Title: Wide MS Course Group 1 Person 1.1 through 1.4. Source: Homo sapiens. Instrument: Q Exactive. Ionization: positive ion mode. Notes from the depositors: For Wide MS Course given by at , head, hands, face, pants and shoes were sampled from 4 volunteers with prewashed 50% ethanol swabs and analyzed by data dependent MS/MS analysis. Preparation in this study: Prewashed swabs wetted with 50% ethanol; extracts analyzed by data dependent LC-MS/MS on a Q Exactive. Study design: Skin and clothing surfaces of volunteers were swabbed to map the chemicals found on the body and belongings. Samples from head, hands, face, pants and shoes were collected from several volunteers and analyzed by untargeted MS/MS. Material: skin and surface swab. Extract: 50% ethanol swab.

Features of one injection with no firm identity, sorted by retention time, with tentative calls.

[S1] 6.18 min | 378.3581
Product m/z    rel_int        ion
85.102         155            C6H13+
87.045         34
89.060         999
90.065         47
107.072        64
133.086        269
151.096        743            C6H15O4+
152.100        54
361.331        150            C21H45O4+
362.337        39
Result: [M+NH4]+ of C21H44O4; a weak lead is 2-[2-(2-pentadecoxyethoxy)ethoxy]ethanol, CCCCCCCCCCCCCCCOCCOCCOCCO or something close to it. Likely class: Organooxygen compounds.
Candidates for C21H44O4 [M+NH4]+, with the chance of each: 2-[2-(2-pentadecoxyethoxy)ethoxy]ethanol, CCCCCCCCCCCCCCCOCCOCCOCCO, p=0.66 | something else, p=0.34

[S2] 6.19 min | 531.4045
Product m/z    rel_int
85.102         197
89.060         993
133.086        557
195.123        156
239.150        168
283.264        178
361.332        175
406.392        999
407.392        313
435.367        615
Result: Fragments with one fitting formula: 133.086 C6H13O3+, 89.060 C4H9O2+, 85.102 C6H13+. Often a marker: 133.086 (polyethylene glycol unit), 89.060 (polyethylene glycol unit); isomers are possible. No formula scored well. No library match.

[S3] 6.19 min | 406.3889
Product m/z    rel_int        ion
85.103         281
87.045         745            C4H7O2+
89.060         999
107.072        123
131.072        93
133.086        295
151.096        178            C6H15O4+
175.096        388
195.123        235
391.341        257
Result: Likely formula C23H48O4 ([M+NH4]+, ion C23H52NO4+). This scan alone may not settle the call.
Candidates for C23H48O4 [M+NH4]+, with the chance of each: CCCCCCCCCCCCCCOCC(C)OCC(C)OCC(C)O, p=0.21 | 2-[2-(2-tetradecoxypropoxy)propoxy]propan-1-ol, CCCCCCCCCCCCCCOC(C)COC(C)COC(C)CO, p=0.03 | something else, p=0.76
